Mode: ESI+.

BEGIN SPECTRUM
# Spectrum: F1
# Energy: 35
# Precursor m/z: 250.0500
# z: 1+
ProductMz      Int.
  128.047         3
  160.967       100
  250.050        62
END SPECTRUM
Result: Reads as inorganic or metal-containing ion. Retention time: 1160 s.

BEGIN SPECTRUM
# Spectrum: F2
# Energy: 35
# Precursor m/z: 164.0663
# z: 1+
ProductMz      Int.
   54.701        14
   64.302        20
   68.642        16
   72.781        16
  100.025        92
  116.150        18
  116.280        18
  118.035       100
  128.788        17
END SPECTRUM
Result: Probably not a sample metabolite as such: magnesium adduct ion, MgC6H10N3O+. A better scan would help confirm this. Retention time: 1163 s.

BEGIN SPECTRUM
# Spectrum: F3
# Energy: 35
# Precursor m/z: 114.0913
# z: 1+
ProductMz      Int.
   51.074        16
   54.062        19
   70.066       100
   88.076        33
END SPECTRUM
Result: Tentative composition C6H12NO+. Retention time: 1167 s.
Peak assignments: 88.076: C4H10NO+ (C2H2 lost); 70.066: C4H8N+ (C2H4O lost)

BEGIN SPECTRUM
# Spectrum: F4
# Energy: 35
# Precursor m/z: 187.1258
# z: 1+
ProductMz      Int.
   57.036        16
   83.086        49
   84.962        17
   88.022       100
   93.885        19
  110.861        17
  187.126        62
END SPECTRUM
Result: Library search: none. Formula: undetermined. By mass alone: 83.086 C6H11+. Retention time: 1167 s.

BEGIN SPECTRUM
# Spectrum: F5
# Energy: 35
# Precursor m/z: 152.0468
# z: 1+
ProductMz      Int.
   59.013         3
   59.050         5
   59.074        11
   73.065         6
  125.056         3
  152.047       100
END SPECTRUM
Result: Likely formula C6H11NO ([M+K]+, ion C6H11KNO+). This ion alone may not settle the call. Retention time: 1171 s.
Peak assignments: 152.047: C6H11KNO+ precursor; 73.065: C4H9O+ (C2H2KN lost); 59.050: C3H7O+ (C3H4KN lost)

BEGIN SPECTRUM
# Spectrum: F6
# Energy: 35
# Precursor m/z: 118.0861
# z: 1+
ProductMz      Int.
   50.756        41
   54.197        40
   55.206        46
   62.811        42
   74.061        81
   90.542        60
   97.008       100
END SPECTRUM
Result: Composition C5H12NO2+; not identified further. A better scan would help confirm this. Some main peaks are unassigned, so the spectrum may be mixed. Retention time: 1171 s.

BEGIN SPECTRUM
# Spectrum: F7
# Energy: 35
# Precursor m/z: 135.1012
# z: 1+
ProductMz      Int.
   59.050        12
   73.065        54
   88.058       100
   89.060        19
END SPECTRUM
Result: Likely formula C6H14O3 ([M+H]+, ion C6H15O3+). Retention time: 1174 s.

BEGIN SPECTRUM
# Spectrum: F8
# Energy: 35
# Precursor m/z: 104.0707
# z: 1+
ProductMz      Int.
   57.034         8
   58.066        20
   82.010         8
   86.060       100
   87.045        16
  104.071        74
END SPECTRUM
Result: Tentatively 3-aminoisobutanoic acid, CC(CN)C(=O)O (C4H9NO2, [M+H]+). Retention time: 1177 s.
Structure candidates for C4H9NO2 [M+H]+, most likely first: 0.62 3-aminoisobutanoic acid, CC(CN)C(=O)O; 0.38 something else
Peak assignments: 104.071: C4H10NO2+ precursor; 87.045: C4H7O2+ (NH3 lost); 86.060: C4H8NO+ (H2O lost); 58.066: C3H8N+ (CH2O2 lost); 57.034: C3H5O+ (CH5NO lost)

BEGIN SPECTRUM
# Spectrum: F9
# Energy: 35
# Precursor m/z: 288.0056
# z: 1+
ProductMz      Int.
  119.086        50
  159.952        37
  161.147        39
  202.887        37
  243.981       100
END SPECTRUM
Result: Reads as inorganic or metal-containing ion. Retention time: 1177 s.

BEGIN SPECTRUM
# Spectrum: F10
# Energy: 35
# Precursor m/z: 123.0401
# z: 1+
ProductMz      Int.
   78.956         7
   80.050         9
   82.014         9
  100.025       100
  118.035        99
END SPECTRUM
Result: Probably not a sample metabolite as such: magnesium adduct ion, MgC4H7N2O+. Retention time: 1177 s.

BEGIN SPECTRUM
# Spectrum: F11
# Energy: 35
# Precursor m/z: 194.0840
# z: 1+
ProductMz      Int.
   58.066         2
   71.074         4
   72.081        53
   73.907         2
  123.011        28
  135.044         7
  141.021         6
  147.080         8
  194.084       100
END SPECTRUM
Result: Tentative composition C7H16NO3S+. Retention time: 1181 s.
Peak assignments: 194.084: C7H16NO3S+ precursor; 123.011: C3H7O3S+ (C4H9N lost); 72.081: C4H10N+ (C3H6O3S lost); 58.066: C3H8N+ (C4H8O3S lost)

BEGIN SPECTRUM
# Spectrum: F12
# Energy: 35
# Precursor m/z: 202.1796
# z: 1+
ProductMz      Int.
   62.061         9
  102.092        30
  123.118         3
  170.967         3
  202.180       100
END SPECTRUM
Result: [M+H]+ of C11H23NO2, probably 4-Hydroxy-1-(2-hydroxyethyl)-2,2,6,6-tetramethylpiperidine, CC1(C)CC(O)CC(C)(C)N1CCO. Retention time: 1181 s.
Structure candidates for C11H23NO2 [M+H]+, most likely first: 0.78 4-Hydroxy-1-(2-hydroxyethyl)-2,2,6,6-tetramethylpiperidine, CC1(C)CC(O)CC(C)(C)N1CCO; 0.04 1-(2-hydroxyethyl)-2,2,5,6-tetramethylpiperidin-4-ol, CC1C(O)CC(C)(C)N(CCO)C1C; 0.04 1-(2-hydroxyethyl)-2,2,5,5-tetramethylpiperidin-4-ol, CC1(C)CN(CCO)C(C)(C)CC1O; 0.14 something else
Peak assignments: 202.180: C11H24NO2+ precursor; 123.118: C9H15+ (C2H9NO2 lost); 102.092: C5H12NO+ (C6H12O lost); 62.061: C2H8NO+ (C9H16O lost)

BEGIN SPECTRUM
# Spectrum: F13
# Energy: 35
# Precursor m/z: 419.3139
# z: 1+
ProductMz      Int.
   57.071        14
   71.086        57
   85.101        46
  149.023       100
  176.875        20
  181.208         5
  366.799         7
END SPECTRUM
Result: Likely formula C26H42O4 ([M+H]+, ion C26H43O4+). Likely class: Benzene and substituted derivatives. Retention time: 1181 s.
Structure candidates for C26H42O4 [M+H]+, most likely first: 0.30 Diisononyl phthalate, CC(C)CCCCCCOC(=O)c1ccccc1C(=O)OCCCCCCC(C)C; 0.05 Bis(3,5,5-trimethylhexyl) phthalate, CC(CCOC(=O)c1ccccc1C(=O)OCCC(C)CC(C)(C)C)CC(C)(C)C; 0.03 bis(2,4-dimethylheptyl) benzene-1,2-dicarboxylate, CCCC(C)CC(C)COC(=O)c1ccccc1C(=O)OCC(C)CC(C)CCC; 0.62 something else
Peak assignments: 149.023: C8H5O3+; 85.101: C6H13+; 71.086: C5H11+; 57.071: C4H9+

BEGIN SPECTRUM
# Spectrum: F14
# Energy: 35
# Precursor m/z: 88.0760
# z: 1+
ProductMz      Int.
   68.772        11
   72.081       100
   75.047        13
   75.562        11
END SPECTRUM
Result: Composition C4H10NO+; not identified further. A better scan would help confirm this. Retention time: 1184 s.

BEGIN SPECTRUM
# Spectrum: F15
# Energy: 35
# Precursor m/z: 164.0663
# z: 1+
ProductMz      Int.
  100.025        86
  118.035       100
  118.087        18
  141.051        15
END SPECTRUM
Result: Probably not a sample metabolite as such: magnesium adduct ion, MgC6H10N3O+. Retention time: 1187 s.

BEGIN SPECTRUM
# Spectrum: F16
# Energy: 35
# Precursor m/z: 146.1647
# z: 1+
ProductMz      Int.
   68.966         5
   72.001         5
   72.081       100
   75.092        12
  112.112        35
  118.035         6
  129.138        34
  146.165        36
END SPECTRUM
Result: Likely spermidine, NCCCCNCCCN or a close isomer (C7H19N3, [M+H]+). Likely class: Organonitrogen compounds. Retention time: 1188 s.
Structure candidates for C7H19N3 [M+H]+, most likely first: 0.45 spermidine, NCCCCNCCCN; 0.55 something else
Peak assignments: 146.165: C7H20N3+ precursor; 129.138: C7H17N2+ (NH3 lost); 75.092: C3H11N2+ (C4H9N lost); 72.081: C4H10N+ (C3H10N2 lost)

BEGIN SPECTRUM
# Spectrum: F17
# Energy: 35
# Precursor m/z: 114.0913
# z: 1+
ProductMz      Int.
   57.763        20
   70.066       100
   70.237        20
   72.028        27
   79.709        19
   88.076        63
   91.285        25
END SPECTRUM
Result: Likely formula C6H11NO ([M+H]+, ion C6H12NO+). Retention time: 1191 s.
Peak assignments: 88.076: C4H10NO+ (C2H2 lost); 70.066: C4H8N+ (C2H4O lost)

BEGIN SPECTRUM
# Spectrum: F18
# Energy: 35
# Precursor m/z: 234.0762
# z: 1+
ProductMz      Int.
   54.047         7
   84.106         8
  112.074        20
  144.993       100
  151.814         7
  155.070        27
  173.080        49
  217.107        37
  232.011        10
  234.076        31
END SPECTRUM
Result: Tentatively C[N+](C)(CCO)CCCS(=O)(=O)[O-] (C7H17NO4S, [M+Na]+). Likely class: Organic sulfonic acids and derivatives. Retention time: 1191 s.
Structure candidates for C7H17NO4S [M+Na]+, most likely first: 0.58 C[N+](C)(CCO)CCCS(=O)(=O)[O-]; 0.42 something else
Peak assignments: 234.076: C7H17NNaO4S+ precursor; 144.993: C3H6NaO3S+ (C4H11NO lost); 112.074: C4H11NNaO+ (C3H6O3S lost)

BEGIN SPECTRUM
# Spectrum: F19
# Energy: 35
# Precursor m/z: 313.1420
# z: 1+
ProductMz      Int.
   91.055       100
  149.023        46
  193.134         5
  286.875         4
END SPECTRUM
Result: Likely Benzyl butyl phthalate, CCCCOC(=O)c1ccccc1C(=O)OCc1ccccc1 or a close isomer (C19H20O4, [M+H]+). Likely class: Benzene and substituted derivatives. Retention time: 1191 s.
Structure candidates for C19H20O4 [M+H]+, most likely first: 0.86 Benzyl butyl phthalate, CCCCOC(=O)c1ccccc1C(=O)OCc1ccccc1; 0.14 something else
Peak assignments: 149.023: C8H5O3+ (C11H16O lost); 91.055: C7H7+

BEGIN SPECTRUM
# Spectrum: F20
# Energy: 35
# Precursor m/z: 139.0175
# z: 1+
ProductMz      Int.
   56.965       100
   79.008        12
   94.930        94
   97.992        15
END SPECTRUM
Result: Reads as inorganic or metal-containing ion. Retention time: 1194 s.

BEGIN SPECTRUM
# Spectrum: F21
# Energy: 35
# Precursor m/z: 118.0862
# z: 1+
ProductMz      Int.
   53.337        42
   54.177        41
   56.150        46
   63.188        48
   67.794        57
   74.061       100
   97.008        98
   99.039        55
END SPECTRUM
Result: Tentative composition C5H12NO2+. Some main peaks are unassigned, so the spectrum may be mixed. Retention time: 1198 s.

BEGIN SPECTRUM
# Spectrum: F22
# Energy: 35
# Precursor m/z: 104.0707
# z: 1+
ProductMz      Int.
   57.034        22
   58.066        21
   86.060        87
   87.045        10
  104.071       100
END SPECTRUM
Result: Tentatively 3-aminoisobutanoic acid, CC(CN)C(=O)O (C4H9NO2, [M+H]+). Retention time: 1201 s.
Structure candidates for C4H9NO2 [M+H]+, most likely first: 0.62 3-aminoisobutanoic acid, CC(CN)C(=O)O; 0.38 something else
Peak assignments: 104.071: C4H10NO2+ precursor; 87.045: C4H7O2+ (NH3 lost); 86.060: C4H8NO+ (H2O lost); 58.066: C3H8N+ (CH2O2 lost); 57.034: C3H5O+ (CH5NO lost)

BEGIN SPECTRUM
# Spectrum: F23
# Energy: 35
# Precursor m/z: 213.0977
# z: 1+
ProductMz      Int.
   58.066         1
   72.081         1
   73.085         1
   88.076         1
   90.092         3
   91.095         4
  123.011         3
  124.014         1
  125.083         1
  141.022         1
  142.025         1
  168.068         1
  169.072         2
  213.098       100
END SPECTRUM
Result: Composition C7H18NO4S+; not identified further. Likely class: Organic sulfonic acids and derivatives. What was isolated is the M+1 isotope of that ion. Retention time: 1201 s.

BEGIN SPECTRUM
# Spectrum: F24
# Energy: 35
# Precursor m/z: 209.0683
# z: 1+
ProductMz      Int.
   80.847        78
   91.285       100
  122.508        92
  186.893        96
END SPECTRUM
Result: Tentative composition C8H14KN2O2+. This ion alone may not settle the call. Some main peaks are unassigned, so the spectrum may be mixed. Retention time: 1201 s.

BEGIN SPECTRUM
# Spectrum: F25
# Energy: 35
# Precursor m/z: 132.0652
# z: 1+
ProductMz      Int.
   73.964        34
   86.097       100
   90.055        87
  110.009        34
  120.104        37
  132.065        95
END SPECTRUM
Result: Tentative composition C5H10NO3+. The spectrum may be mixed. Retention time: 1205 s.

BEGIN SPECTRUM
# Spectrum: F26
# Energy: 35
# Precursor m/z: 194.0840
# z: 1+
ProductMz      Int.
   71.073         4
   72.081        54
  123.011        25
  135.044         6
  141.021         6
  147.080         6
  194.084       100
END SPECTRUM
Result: Tentative composition C7H16NO3S+. Retention time: 1205 s.
Peak assignments: 194.084: C7H16NO3S+ precursor; 123.011: C3H7O3S+ (C4H9N lost); 72.081: C4H10N+ (C3H6O3S lost)

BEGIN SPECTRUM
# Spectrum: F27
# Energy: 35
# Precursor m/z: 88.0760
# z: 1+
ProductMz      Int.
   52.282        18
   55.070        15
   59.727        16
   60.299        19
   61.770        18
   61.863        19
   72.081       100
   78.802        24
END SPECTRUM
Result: Composition C4H10NO+; not identified further. A better scan would help confirm this. Some main peaks are unassigned, so the spectrum may be mixed. Retention time: 1208 s.

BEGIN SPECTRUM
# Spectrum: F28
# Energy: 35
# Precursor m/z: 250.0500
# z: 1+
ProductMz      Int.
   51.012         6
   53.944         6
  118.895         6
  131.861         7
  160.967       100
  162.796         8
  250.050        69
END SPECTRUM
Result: Reads as inorganic or metal-containing ion. Retention time: 1208 s.

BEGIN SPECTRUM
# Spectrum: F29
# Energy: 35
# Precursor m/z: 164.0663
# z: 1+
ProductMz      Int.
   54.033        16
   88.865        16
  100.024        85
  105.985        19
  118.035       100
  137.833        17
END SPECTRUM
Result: Probably not a sample metabolite as such: magnesium adduct ion, MgC6H10N3O+. A better scan would help confirm this. Retention time: 1211 s.

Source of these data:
Species: Mus musculus
Acquired on: Thermo Q Exactive Orbitrap
Preparation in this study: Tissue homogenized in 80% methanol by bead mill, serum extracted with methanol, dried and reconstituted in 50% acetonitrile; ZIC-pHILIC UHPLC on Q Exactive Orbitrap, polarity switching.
Material: fetal brain
Health: diabetic pregnancy (hyperglycemic)
Treatment: 13C-glucose infusion of dam for 3 hours
Time: embryonic day 18
Genotype: Akita diabetic dam
Title: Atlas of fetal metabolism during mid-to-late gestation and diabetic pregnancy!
